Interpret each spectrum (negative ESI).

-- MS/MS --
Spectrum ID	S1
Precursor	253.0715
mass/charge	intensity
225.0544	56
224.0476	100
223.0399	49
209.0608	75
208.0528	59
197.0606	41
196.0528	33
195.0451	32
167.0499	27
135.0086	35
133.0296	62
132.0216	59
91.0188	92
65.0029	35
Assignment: Precursor loses C6H10O5 to 91.0188. The spectrum may be mixed. Elutes at 363 s. Collision energy 77.

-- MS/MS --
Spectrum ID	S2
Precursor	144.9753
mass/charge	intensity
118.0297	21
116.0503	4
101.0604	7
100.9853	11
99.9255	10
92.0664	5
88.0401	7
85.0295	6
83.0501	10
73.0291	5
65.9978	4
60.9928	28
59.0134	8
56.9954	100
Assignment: Precursor loses CO2 to 100.9853. Elutes at 369 s. Collision energy 77.

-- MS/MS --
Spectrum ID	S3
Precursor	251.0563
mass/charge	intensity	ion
161.0608	58	C10H9O2-
151.0401	35	C8H7O3-
137.0608	59	C8H9O2-
127.0399	56	C6H7O3-
125.0249	29	C6H5O3-
124.0165	100	C6H4O3-•
123.0087	30
107.0503	24	C7H7O-
96.9600	33
80.9650	59
79.9572	42
72.9929	30	C2HO3-
71.0500	85	C4H7O-
69.0343	43	C4H5O-
Assignment: Likely formula C12H12O6 ([M-H]-, ion C12H11O6-). Elutes at 359 s. Collision energy 77.

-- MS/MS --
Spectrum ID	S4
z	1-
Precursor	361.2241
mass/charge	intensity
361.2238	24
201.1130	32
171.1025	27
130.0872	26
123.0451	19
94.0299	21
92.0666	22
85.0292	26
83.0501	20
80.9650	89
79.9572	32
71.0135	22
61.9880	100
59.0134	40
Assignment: Low-mass fragments fit 171.1025 C9H15O3-, 130.0872 C6H12NO2-, 123.0451 C7H7O2-, 94.0299 C5H4NO-, 85.0292 C4H5O2-, 83.0501 C5H7O-, 71.0135 C3H3O2-, 59.0134 C2H3O2-. The spectrum may be mixed. Elutes at 368 s. Collision energy 77.

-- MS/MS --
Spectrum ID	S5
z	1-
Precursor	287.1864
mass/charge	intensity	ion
287.1863	100	precursor
239.1652	11	C14H23O3-
207.0656	10
169.1234	13	C10H17O2-
151.1128	17	C10H15O-
124.0403	14
115.0764	15	C6H11O2-
99.0086	19	C4H3O3-
97.0658	10	C6H9O-
94.0297	10
87.0087	10	C3H3O3-
80.9650	14
79.9572	13
59.0134	17	C2H3O2-
Assignment: Tentative composition C15H27O5-. Elutes at 381 s. Collision energy 77.

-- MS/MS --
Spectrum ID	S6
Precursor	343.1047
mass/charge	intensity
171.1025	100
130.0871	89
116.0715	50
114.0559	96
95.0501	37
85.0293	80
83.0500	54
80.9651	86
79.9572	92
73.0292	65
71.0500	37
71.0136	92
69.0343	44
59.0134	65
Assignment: Low-mass fragments fit 171.1025 C9H15O3-, 130.0871 C6H12NO2-, 116.0715 C5H10NO2-, 114.0559 C5H8NO2-, 95.0501 C6H7O-, 85.0293 C4H5O2-, 83.0500 C5H7O-, 73.0292 C3H5O2-, 71.0500 C4H7O-, 71.0136 C3H3O2-, 69.0343 C4H5O-, 59.0134 C2H3O2-. The spectrum may be mixed. Elutes at 348 s. Collision energy 77.

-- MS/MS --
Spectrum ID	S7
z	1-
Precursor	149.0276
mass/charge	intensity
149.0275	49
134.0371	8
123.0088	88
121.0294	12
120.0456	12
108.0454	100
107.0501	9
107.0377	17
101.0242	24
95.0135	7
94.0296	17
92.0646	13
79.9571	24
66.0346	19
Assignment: Likely formula C5H10O3S ([M-H]-, ion C5H9O3S-). Some main peaks are unassigned, so the spectrum may be mixed. Elutes at 351 s. Collision energy 77.

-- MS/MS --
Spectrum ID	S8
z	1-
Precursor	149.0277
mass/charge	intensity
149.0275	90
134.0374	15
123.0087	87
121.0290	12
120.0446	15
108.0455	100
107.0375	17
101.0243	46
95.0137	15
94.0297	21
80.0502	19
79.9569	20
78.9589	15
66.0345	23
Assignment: Likely formula C5H10O3S ([M-H]-, ion C5H9O3S-). Some main peaks are unassigned, so the spectrum may be mixed. Elutes at 373 s. Collision energy 77.

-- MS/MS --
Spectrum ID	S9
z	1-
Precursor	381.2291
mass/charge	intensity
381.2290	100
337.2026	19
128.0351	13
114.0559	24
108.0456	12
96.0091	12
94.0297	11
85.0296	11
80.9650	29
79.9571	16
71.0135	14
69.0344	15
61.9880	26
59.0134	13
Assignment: Low-mass fragments fit 128.0351 C5H6NO3-, 114.0559 C5H8NO2-, 108.0456 C6H6NO-, 96.0091 C4H2NO2-, 94.0297 C5H4NO-, 85.0296 C4H5O2-, 71.0135 C3H3O2-, 69.0344 C4H5O-, 59.0134 C2H3O2-. The spectrum may be mixed. Elutes at 352 s. Collision energy 77.

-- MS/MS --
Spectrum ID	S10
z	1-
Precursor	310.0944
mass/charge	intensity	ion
138.0560	52	C7H8NO2-
125.0243	37	C6H5O3-
124.0405	80	C6H6NO2-
123.0451	46	C7H7O2-
123.0326	53	C6H5NO2-•
114.0560	100	C5H8NO2-
99.0449	38	C5H7O2-
94.0297	62	C5H4NO-
87.0086	38	C3H3O3-
85.0294	43	C4H5O2-
80.9651	60
79.9572	75
72.9930	67	C2HO3-
71.0136	39	C3H3O2-
Assignment: Tentative composition C14H16NO7-. Another ion of the same compound would help confirm this. Elutes at 348 s. Collision energy 77.

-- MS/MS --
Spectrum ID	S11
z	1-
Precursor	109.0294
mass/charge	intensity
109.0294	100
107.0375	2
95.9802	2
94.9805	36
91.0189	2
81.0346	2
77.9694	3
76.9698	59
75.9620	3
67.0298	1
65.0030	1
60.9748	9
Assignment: Likely formula C6H6O2 ([M-H]-, ion C6H5O2-). Elutes at 377 s. Collision energy 77.

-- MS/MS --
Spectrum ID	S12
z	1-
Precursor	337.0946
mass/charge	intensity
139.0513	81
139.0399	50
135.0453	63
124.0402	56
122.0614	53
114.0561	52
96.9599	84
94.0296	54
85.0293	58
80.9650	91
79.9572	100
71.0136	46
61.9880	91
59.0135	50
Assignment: Low-mass fragments fit 139.0513 C6H7N2O2-, 139.0399 C7H7O3-, 124.0402 C6H6NO2-, 122.0614 C7H8NO-, 114.0561 C5H8NO2-, 94.0296 C5H4NO-, 85.0293 C4H5O2-, 71.0136 C3H3O2-, 59.0135 C2H3O2-. The spectrum may be mixed. Elutes at 352 s. Collision energy 77.

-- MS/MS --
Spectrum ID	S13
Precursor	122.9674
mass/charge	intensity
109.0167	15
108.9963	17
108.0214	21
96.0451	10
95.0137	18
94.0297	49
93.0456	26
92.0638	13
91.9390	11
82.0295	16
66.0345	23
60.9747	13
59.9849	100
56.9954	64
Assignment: Not annotated. Elutes at 383 s. Collision energy 77.

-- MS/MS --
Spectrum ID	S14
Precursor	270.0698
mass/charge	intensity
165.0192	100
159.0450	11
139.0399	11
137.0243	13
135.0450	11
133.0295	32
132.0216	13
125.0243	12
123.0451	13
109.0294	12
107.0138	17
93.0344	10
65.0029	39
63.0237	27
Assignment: Low-mass fragments fit 63.0237 C5H3-. The spectrum may be mixed. Elutes at 359 s. Collision energy 77.

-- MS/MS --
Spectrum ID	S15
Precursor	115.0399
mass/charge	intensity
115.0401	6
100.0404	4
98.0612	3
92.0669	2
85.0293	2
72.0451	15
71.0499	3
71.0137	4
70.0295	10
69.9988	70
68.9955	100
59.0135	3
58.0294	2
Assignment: Likely formula C5H8O3 ([M-H]-, ion C5H7O3-). Some main peaks are unassigned, so the spectrum may be mixed. The spectrum may be mixed. Elutes at 358 s. Collision energy 77.

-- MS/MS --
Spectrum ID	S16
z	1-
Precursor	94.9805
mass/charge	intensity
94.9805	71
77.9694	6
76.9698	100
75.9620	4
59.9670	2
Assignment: Likely inorganic or metal-containing ion. A better scan would help confirm this. Elutes at 380 s. Collision energy 77.

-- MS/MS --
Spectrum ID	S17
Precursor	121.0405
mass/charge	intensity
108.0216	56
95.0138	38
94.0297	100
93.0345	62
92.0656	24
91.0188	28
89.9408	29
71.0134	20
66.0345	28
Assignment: Likely formula C6H6N2O ([M-H]-, ion C6H5N2O-). The spectrum may be mixed. Elutes at 384 s. Collision energy 77.

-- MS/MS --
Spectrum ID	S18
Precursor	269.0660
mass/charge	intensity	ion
224.0477	28
181.0657	39
159.0448	38	C10H7O2-
151.0399	34	C8H7O3-
139.0401	45	C7H7O3-
135.0451	41	C8H7O2-
133.0295	100	C8H5O2-
132.0216	44
125.0244	41	C6H5O3-
123.0451	44	C7H7O2-
117.0345	27	C8H5O-
107.0137	40
65.0030	91	C4HO-
63.0237	69	C5H3-
Assignment: Tentative composition C12H13O7-. The spectrum may be mixed. Elutes at 355 s. Collision energy 77.

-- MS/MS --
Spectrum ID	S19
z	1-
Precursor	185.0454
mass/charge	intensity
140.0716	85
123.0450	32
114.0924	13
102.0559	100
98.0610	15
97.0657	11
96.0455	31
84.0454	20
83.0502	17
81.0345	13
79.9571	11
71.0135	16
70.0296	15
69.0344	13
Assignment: Tentative composition C8H9O5-. Some main peaks are unassigned, so the spectrum may be mixed. Elutes at 354 s. Collision energy 77.

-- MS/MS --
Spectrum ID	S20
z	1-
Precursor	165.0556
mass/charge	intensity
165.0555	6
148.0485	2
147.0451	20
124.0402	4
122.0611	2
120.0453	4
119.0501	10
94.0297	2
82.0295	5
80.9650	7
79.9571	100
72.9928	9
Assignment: Composition C9H9O3-; not identified further. Some main peaks are unassigned, so the spectrum may be mixed. Elutes at 376 s. Collision energy 77.

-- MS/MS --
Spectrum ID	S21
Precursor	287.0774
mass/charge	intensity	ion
239.1649	51
207.0665	56	C11H11O4-
169.1232	73
153.0920	49	C9H13O2-
151.1127	78
124.0403	59
115.0764	85	C6H11O2-
99.0086	100	C4H3O3-
97.0658	52	C6H9O-
94.0298	48
85.0293	47	C4H5O2-
80.9650	71
79.9572	62
59.0135	88	C2H3O2-
Assignment: Tentative composition C12H15O8-. The spectrum may be mixed. Elutes at 371 s. Collision energy 77.

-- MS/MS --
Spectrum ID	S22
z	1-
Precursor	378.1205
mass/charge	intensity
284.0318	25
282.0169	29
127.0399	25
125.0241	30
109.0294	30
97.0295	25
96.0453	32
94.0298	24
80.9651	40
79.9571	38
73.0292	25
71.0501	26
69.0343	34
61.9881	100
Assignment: Ranked ion formulas (unconfirmed): C19H24NO3S2-, score 0.15. Low-mass fragments fit 127.0399 C6H7O3-, 125.0241 C6H5O3-, 109.0294 C6H5O2-, 97.0295 C5H5O2-, 96.0453 C5H6NO-, 94.0298 C5H4NO-, 73.0292 C3H5O2-, 71.0501 C4H7O-, 69.0343 C4H5O-. Elutes at 388 s. Collision energy 77.

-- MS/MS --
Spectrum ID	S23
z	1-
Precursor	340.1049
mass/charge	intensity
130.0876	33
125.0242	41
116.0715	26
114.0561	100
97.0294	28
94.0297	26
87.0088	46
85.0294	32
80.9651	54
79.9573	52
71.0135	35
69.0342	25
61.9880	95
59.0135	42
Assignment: Ranked ion formulas (unconfirmed): C16H22NO3S2-, score 0.78. Under C16H22NO3S2-: main product ions: 130.0876 C6H12NO2-, 125.0242 C6H5O3-, 116.0715 C5H10NO2-, 114.0561 C5H8NO2-, 97.0294 C5H5O2-, 94.0297 C5H4NO-, 87.0088 C3H3O3-, 85.0294 C4H5O2-, 80.9651 HO3S-, 71.0135 C3H3O2-, 69.0342 C4H5O-, 59.0135 C2H3O2-. The spectrum may be mixed. Elutes at 356 s. Collision energy 77.

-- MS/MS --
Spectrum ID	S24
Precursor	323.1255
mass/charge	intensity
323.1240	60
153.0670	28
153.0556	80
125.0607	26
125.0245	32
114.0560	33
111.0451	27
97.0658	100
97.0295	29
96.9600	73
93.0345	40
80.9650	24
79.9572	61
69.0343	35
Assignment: Low-mass fragments fit 153.0670 C7H9N2O2-, 153.0556 C8H9O3-, 125.0607 C7H9O2-, 125.0245 C6H5O3-, 114.0560 C5H8NO2-, 111.0451 C6H7O2-, 97.0658 C6H9O-, 97.0295 C5H5O2-, 93.0345 C6H5O-, 69.0343 C4H5O-. The spectrum may be mixed. Elutes at 360 s. Collision energy 77.

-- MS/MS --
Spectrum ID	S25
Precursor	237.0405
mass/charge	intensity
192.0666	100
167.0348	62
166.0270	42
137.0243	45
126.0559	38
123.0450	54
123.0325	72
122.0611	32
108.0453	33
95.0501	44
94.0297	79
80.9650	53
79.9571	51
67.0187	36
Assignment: Likely formula C11H10O6 ([M-H]-, ion C11H9O6-). Some main peaks are unassigned, so the spectrum may be mixed. Elutes at 355 s. Collision energy 77.

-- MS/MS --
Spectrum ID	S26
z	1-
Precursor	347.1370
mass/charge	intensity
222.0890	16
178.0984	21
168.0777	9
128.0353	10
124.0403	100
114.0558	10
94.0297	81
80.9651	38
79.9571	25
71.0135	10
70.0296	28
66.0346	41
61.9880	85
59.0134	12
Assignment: Low-mass fragments fit 168.0777 C7H10N3O2-, 128.0353 C5H6NO3-, 124.0403 C6H6NO2-, 114.0558 C5H8NO2-, 94.0297 C5H4NO-, 71.0135 C3H3O2-, 70.0296 C3H4NO-, 66.0346 C4H4N-, 59.0134 C2H3O2-. The spectrum may be mixed. Elutes at 352 s. Collision energy 77.

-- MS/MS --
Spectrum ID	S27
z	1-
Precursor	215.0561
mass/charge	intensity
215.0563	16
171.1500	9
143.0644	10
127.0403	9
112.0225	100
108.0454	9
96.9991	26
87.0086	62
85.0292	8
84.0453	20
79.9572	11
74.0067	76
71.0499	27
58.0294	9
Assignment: Likely formula C9H12O6 ([M-H]-, ion C9H11O6-). Some main peaks are unassigned, so the spectrum may be mixed. The spectrum may be mixed. Elutes at 370 s. Collision energy 77.

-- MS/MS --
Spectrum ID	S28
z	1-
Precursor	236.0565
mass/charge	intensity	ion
220.1472	17
192.0665	99	C10H10NO3-
167.0348	43	C8H7O4-
166.0270	26	C8H6O4-•
150.0560	23	C8H8NO2-
137.0243	30	C7H5O3-
123.0450	34	C7H7O2-
109.0294	24	C6H5O2-
96.9600	28
95.0502	30	C6H7O-
84.0453	18	C4H6NO-
80.9650	100
79.9572	56
67.0186	24	C4H3O-
Assignment: Tentative composition C11H10NO5-. Elutes at 351 s. Collision energy 77.
Ranked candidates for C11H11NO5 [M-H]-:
  O=C(CN1C(=O)CCC1C(=O)O)c1ccco1 (14%)
  5-acetamido-2-acetyloxybenzoic acid, CC(=O)Nc1ccc(OC(C)=O)c(C(=O)O)c1 (5%)
  something else (81%)

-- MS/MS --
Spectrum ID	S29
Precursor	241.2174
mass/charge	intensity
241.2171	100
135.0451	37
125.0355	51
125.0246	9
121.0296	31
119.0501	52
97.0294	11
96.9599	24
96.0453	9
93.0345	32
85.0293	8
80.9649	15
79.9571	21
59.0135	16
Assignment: Likely formula C15H30O2 ([M-H]-, ion C15H29O2-). The spectrum may be mixed. Elutes at 378 s. Collision energy 77.

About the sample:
Organism listed for the study: Mus musculus
Mass spectrometer: Thermo Q Exactive Orbitrap
Sample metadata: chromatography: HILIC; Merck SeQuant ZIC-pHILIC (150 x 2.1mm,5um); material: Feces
Project: Human to mouse microbiota transfer model demonstrates disease-modifying effects of the short-chain fatty acid biotherapy modified microbiota
